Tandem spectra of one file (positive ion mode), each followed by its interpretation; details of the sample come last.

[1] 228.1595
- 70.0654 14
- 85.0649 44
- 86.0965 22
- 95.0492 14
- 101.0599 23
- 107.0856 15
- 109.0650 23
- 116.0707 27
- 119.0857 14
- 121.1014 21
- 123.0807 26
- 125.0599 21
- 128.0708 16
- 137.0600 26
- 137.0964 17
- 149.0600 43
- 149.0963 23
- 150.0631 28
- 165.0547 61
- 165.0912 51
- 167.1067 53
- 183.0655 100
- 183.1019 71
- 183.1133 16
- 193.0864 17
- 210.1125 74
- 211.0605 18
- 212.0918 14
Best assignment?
Tentative composition C12H22NO3+. Eluted at 97 s.
Fragment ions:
  85.0649 = C5H9O+ (loss of C7H13NO2)
  95.0492 = C6H7O+ (loss of C6H15NO2)
  101.0599 = C5H9O2+ (loss of C7H13NO)
  107.0856 = C8H11+ (loss of C4H11NO3)
  109.0650 = C7H9O+ (loss of C5H13NO2)
  119.0857 = C9H11+ (loss of C3H11NO3)
  121.1014 = C9H13+ (loss of C3H9NO3)
  123.0807 = C8H11O+ (loss of C4H11NO2)
  125.0599 = C7H9O2+ (loss of C5H13NO)
  137.0964 = C9H13O+ (loss of C3H9NO2)
  149.0963 = C10H13O+ (loss of C2H9NO2)
  165.0912 = C10H13O2+ (loss of C2H9NO)
  167.1067 = C10H15O2+ (loss of C2H7NO)
  183.1019 = C10H15O3+ (loss of C2H7N)

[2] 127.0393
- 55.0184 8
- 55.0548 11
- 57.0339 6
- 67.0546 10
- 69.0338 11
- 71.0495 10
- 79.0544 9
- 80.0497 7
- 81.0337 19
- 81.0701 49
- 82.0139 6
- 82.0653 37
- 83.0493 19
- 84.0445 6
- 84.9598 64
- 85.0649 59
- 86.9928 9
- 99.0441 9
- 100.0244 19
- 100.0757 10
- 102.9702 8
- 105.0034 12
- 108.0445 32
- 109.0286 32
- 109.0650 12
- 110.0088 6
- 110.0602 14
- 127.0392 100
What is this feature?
Tentative composition C6H7O3+. A better scan would help confirm this. Some main peaks are unassigned, so the spectrum may be mixed. Eluted at 93 s.

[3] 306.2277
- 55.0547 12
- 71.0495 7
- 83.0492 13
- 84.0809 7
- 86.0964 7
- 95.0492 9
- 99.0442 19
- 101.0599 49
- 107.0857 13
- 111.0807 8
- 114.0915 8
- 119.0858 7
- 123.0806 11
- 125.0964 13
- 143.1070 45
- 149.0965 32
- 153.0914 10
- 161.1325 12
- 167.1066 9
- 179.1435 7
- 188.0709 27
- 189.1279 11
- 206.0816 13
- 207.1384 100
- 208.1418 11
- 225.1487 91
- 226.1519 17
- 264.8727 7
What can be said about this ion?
Likely formula C15H28O5 ([M+NH4]+, ion C15H32NO5+). Eluted at 95 s.
Fragment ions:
  55.0547 = C4H7+
  71.0495 = C4H7O+
  83.0492 = C5H7O+
  95.0492 = C6H7O+
  99.0442 = C5H7O2+
  101.0599 = C5H9O2+
  107.0857 = C8H11+ (loss of C7H21NO5)
  111.0807 = C7H11O+ (loss of C8H21NO4)
  119.0858 = C9H11+ (loss of C6H21NO5)
  123.0806 = C8H11O+ (loss of C7H21NO4)
  125.0964 = C8H13O+ (loss of C7H19NO4)
  143.1070 = C8H15O2+ (loss of C7H17NO3)
  149.0965 = C10H13O+ (loss of C5H19NO4)
  153.0914 = C9H13O2+ (loss of C6H19NO3)
  161.1325 = C12H17+ (loss of C3H15NO5)
  167.1066 = C10H15O2+ (loss of C5H17NO3)
  179.1435 = C12H19O+ (loss of C3H13NO4)
  189.1279 = C13H17O+ (loss of C2H15NO4)
  207.1384 = C13H19O2+ (loss of C2H13NO3)
  225.1487 = C13H21O3+ (loss of C2H11NO2)

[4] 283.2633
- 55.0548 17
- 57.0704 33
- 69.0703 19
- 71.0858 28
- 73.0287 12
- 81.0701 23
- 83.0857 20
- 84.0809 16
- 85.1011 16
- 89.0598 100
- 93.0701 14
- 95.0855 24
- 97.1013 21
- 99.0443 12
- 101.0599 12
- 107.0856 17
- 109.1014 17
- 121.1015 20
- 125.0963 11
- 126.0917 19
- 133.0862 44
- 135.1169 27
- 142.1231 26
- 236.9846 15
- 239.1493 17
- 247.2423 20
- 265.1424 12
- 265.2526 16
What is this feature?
Losses from the precursor: H2O to 265.2526, 2 H2O to 247.2423. Small ions: 125.0963 C8H13O+, 109.1014 C8H13+, 101.0599 C5H9O2+, 99.0443 C5H7O2+, 97.1013 C7H13+, 95.0855 C7H11+, 89.0598 C4H9O2+, 85.1011 C6H13+, 83.0857 C6H11+, 81.0701 C6H9+, 73.0287 C3H5O2+, 71.0858 C5H11+, 69.0703 C5H9+, 57.0704 C4H9+, 55.0548 C4H7+. Possible markers: 89.0598 (polyethylene glycol unit). Eluted at 95 s.

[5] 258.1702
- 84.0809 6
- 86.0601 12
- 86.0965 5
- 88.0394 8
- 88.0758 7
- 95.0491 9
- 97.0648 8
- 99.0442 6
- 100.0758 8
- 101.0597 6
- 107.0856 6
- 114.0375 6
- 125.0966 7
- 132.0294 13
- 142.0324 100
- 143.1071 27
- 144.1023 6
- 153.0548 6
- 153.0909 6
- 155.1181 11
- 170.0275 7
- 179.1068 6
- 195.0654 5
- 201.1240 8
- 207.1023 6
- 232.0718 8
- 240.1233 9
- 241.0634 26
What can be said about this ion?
Tentative composition C13H24NO4+. A better scan would help confirm this. Some main peaks are unassigned, so the spectrum may be mixed. Eluted at 86 s.

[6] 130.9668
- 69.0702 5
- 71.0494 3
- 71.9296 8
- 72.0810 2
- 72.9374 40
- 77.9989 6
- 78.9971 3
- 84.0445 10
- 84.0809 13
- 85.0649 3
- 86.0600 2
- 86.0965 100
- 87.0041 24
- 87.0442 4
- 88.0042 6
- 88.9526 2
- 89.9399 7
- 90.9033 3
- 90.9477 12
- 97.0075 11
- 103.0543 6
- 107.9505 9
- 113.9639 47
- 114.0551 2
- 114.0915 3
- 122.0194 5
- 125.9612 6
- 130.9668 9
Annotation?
Reads as iron adduct ion (FeC2H5NO2+). Eluted at 99 s.

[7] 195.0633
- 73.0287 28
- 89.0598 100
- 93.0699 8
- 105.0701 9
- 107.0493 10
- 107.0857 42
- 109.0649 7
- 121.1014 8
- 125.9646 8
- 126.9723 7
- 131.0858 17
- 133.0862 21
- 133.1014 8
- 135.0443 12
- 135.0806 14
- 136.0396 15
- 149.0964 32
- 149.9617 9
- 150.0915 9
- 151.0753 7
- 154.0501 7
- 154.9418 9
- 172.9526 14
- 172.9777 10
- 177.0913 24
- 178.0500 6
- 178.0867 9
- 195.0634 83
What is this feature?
Small ions: 154.0501 C7H8NO3+, 135.0806 C9H11O+, 109.0649 C7H9O+, 107.0857 C8H11+, 107.0493 C7H7O+, 93.0699 C7H9+, 89.0598 C4H9O2+, 73.0287 C3H5O2+. Possible markers: 89.0598 (polyethylene glycol unit). Eluted at 86 s.

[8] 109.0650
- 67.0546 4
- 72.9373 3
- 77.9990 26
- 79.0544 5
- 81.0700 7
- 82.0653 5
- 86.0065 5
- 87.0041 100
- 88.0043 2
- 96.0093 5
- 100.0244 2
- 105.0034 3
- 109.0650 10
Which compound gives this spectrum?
The ion is C7H9O+. This ion alone may not settle the call. Some main peaks are unassigned, so the spectrum may be mixed. Eluted at 90 s.

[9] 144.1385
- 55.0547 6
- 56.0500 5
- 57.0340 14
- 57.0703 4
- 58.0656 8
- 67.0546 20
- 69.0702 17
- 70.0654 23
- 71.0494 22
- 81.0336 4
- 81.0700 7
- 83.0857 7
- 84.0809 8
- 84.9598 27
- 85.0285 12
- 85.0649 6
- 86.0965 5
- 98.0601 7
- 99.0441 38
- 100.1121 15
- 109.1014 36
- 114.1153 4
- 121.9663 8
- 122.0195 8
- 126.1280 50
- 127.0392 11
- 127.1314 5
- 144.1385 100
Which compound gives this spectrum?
Likely formula C8H17NO ([M+H]+, ion C8H18NO+). Eluted at 85 s.
Fragment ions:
  55.0547 = C4H7+ (loss of C4H11NO)
  56.0500 = C3H6N+ (loss of C5H12O)
  57.0340 = C3H5O+ (loss of C5H13N)
  57.0703 = C4H9+ (loss of C4H9NO)
  58.0656 = C3H8N+ (loss of C5H10O)
  67.0546 = C5H7+ (loss of C3H11NO)
  69.0702 = C5H9+ (loss of C3H9NO)
  70.0654 = C4H8N+ (loss of C4H10O)
  71.0494 = C4H7O+ (loss of C4H11N)
  81.0700 = C6H9+ (loss of C2H9NO)
  83.0857 = C6H11+ (loss of C2H7NO)
  84.0809 = C5H10N+ (loss of C3H8O)
  85.0649 = C5H9O+ (loss of C3H9N)
  86.0965 = C5H12N+ (loss of C3H6O)
  100.1121 = C6H14N+ (loss of C2H4O)
  109.1014 = C8H13+ (loss of H2O + NH3)
  126.1280 = C8H16N+ (loss of H2O)
  144.1385 = precursor

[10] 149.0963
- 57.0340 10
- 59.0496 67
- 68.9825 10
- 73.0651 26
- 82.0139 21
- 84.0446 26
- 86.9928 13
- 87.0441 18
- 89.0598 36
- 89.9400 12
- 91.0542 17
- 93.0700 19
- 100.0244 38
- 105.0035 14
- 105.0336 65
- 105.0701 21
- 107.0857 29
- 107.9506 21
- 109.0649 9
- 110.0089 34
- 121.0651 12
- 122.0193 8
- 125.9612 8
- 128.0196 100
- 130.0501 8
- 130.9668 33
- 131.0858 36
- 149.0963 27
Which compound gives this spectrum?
The ion is C10H13O+. Eluted at 92 s.

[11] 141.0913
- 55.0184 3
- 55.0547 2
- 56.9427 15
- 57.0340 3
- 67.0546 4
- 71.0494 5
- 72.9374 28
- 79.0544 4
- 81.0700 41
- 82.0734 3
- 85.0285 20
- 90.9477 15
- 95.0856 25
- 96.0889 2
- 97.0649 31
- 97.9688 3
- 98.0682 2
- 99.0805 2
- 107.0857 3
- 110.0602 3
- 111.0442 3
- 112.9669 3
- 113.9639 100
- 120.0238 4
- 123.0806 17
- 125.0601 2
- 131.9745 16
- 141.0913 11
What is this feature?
The ion is C8H13O2+. Some main peaks are unassigned, so the spectrum may be mixed. Eluted at 87 s.

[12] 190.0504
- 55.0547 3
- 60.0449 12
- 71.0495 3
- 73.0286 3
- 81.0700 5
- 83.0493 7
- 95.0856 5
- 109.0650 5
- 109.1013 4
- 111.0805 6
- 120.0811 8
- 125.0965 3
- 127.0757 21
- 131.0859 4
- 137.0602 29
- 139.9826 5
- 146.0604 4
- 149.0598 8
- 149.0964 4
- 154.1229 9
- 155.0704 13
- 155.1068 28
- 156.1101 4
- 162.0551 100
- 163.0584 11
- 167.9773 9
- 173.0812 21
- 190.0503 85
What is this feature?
Tentatively Kynurenic acid, O=C(O)c1cc(=O)c2ccccc2[nH]1 (C10H7NO3, [M+H]+). Eluted at 95 s.

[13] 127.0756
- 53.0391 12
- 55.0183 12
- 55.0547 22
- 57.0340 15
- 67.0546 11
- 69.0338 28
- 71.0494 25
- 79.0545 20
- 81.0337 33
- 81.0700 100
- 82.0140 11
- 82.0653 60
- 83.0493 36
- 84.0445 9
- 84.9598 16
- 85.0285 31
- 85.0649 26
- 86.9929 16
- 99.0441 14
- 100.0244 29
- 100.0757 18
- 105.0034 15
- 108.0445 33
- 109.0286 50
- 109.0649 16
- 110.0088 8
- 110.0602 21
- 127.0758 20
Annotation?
Likely formula C7H10O2 ([M+H]+, ion C7H11O2+). Eluted at 87 s.
Fragment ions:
  53.0391 = C4H5+ (loss of C3H6O2)
  55.0183 = C3H3O+ (loss of C4H8O)
  55.0547 = C4H7+ (loss of C3H4O2)
  57.0340 = C3H5O+ (loss of C4H6O)
  67.0546 = C5H7+ (loss of C2H4O2)
  69.0338 = C4H5O+ (loss of C3H6O)
  71.0494 = C4H7O+ (loss of C3H4O)
  79.0545 = C6H7+ (loss of CH4O2)
  81.0337 = C5H5O+ (loss of C2H6O)
  81.0700 = C6H9+ (loss of CH2O2)
  83.0493 = C5H7O+ (loss of C2H4O)
  85.0285 = C4H5O2+ (loss of C3H6)
  85.0649 = C5H9O+ (loss of C2H2O)
  99.0441 = C5H7O2+ (loss of C2H4)
  109.0649 = C7H9O+ (loss of H2O)
  127.0758 = precursor

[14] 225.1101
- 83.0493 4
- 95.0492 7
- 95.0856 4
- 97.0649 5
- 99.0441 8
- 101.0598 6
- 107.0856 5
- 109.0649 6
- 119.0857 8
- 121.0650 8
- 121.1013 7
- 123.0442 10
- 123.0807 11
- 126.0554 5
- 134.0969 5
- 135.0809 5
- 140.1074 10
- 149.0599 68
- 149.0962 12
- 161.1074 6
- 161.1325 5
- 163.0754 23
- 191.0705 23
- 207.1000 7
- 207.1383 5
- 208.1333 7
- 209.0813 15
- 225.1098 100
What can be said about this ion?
Tentative composition C10H18NaO4+. A better scan would help confirm this. Eluted at 92 s.

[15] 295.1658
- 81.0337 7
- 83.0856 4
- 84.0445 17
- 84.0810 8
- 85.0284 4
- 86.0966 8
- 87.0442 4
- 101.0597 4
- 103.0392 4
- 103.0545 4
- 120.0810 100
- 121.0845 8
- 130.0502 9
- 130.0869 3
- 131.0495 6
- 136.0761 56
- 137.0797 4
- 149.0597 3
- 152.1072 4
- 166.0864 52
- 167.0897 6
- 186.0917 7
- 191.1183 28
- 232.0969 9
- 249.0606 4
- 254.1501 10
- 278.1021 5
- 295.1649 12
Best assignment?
Likely H-Tyr-Leu-OH, CC(C)CC(NC(=O)C(N)Cc1ccc(O)cc1)C(=O)O or a close isomer (C15H22N2O4, [M+H]+). Likely class: Carboxylic acids and derivatives. Eluted at 102 s.
Fragment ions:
  81.0337 = C5H5O+
  84.0445 = C4H6NO+
  84.0810 = C5H10N+
  85.0284 = C4H5O2+
  86.0966 = C5H12N+
  87.0442 = C4H7O2+
  120.0810 = C8H10N+ (loss of C7H13NO4)
  130.0502 = C5H8NO3+ (loss of C10H15NO)
  131.0495 = C9H7O+ (loss of C6H16N2O3)
  136.0761 = C8H10NO+ (loss of C7H13NO3)
  152.1072 = C9H14NO+ (loss of C6H9NO3)
  166.0864 = C9H12NO2+ (loss of C6H11NO2)
  186.0917 = C12H12NO+ (loss of C3H11NO3)
  191.1183 = C11H15N2O+ (loss of C4H8O3)
  232.0969 = C13H14NO3+ (loss of C2H9NO)
  295.1649 = precursor

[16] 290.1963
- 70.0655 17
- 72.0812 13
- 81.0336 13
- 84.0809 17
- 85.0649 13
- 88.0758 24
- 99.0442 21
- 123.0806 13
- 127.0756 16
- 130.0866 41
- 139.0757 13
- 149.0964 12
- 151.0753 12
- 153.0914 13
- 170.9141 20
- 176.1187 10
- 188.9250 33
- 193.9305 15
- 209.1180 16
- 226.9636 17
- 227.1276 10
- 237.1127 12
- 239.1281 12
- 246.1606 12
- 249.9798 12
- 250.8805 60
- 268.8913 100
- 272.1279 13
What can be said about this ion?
Tentative composition C14H28NO5+. A better scan would help confirm this. Eluted at 93 s.

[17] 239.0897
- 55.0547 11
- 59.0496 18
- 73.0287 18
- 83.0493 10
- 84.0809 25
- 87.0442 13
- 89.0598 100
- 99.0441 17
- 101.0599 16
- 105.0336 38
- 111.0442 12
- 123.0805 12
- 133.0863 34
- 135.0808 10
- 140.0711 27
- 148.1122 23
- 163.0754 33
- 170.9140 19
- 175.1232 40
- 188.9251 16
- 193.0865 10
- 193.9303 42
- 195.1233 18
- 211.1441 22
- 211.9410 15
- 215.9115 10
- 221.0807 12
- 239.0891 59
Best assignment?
Small ions: 133.0863 C6H13O3+, 123.0805 C8H11O+, 111.0442 C6H7O2+, 101.0599 C5H9O2+, 99.0441 C5H7O2+, 89.0598 C4H9O2+, 87.0442 C4H7O2+, 84.0809 C5H10N+, 83.0493 C5H7O+, 73.0287 C3H5O2+, 59.0496 C3H7O+, 55.0547 C4H7+. Possible markers: 133.0863 (polyethylene glycol unit), 89.0598 (polyethylene glycol unit), 84.0809 (lysine or pipecolate immonium). Eluted at 84 s.

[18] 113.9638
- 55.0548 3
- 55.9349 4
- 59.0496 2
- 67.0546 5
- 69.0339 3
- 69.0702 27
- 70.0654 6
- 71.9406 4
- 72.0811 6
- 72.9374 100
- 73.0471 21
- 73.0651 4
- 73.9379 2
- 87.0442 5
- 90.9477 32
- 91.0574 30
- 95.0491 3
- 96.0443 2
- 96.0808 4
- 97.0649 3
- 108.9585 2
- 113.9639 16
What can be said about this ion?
Reads as iron adduct ion (FeC2H4NO+). Eluted at 86 s.

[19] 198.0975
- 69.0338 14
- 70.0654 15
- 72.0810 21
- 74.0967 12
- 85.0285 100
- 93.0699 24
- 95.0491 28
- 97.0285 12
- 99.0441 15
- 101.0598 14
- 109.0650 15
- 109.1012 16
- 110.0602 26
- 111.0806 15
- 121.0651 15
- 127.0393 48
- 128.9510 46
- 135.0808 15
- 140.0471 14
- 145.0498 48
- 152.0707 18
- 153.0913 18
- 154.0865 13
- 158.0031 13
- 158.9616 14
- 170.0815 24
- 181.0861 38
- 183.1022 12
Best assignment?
Tentative composition C6H16NO6+. Eluted at 101 s.

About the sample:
Sample origin: Homo sapiens
MS platform: Q Exactive
Study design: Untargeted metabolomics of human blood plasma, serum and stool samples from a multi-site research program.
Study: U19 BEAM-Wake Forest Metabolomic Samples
Tags: Serum, Plasma, Fecal
